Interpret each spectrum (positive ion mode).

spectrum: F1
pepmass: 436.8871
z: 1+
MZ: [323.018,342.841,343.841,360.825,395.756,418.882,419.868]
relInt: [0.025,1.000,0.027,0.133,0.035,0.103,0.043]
Likely inorganic or metal-containing ion. Observed at 5.3 min.

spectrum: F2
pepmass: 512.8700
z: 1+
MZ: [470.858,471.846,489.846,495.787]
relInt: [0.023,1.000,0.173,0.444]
Likely inorganic or metal-containing ion. Observed at 5.3 min.

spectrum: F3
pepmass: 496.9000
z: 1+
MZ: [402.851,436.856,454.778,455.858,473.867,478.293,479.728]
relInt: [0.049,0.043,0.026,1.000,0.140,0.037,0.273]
Likely inorganic or metal-containing ion. Observed at 5.4 min.

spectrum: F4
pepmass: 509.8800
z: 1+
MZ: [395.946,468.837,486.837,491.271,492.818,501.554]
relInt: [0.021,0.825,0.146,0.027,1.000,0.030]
Likely inorganic or metal-containing ion. Observed at 5.4 min.

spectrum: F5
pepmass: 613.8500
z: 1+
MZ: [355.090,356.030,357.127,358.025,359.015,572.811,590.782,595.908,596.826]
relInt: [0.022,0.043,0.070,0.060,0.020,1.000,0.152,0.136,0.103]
Likely inorganic or metal-containing ion. A better scan would help confirm this. Observed at 5.5 min.

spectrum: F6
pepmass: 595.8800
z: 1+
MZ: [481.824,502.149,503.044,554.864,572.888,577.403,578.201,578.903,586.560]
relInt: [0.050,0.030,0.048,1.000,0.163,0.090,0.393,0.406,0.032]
Likely inorganic or metal-containing ion. A better scan would help confirm this. Observed at 5.5 min.

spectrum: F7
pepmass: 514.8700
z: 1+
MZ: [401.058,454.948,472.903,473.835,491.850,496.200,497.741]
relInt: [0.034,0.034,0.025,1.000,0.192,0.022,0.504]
Likely inorganic or metal-containing ion. Observed at 5.5 min.

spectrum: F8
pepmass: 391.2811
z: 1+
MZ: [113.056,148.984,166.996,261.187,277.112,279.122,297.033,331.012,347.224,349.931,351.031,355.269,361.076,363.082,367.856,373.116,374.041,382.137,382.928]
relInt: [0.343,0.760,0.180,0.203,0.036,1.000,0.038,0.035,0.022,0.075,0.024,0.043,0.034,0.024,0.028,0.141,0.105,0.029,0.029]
Tentative composition C24H39O4+. A better scan would help confirm this. Some main peaks are unassigned, so the spectrum may be mixed. Observed at 5.6 min.

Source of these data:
Source: Homo sapiens
MS platform: LTQ Orbitrap Velos
Preparation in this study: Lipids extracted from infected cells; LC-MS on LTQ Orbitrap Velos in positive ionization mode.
Material: cells
Strain: 2B4
Dose: MOI 5
Method: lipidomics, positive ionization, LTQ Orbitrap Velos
Treatment: mock infection
Time: 36 h post-infection
Dataset: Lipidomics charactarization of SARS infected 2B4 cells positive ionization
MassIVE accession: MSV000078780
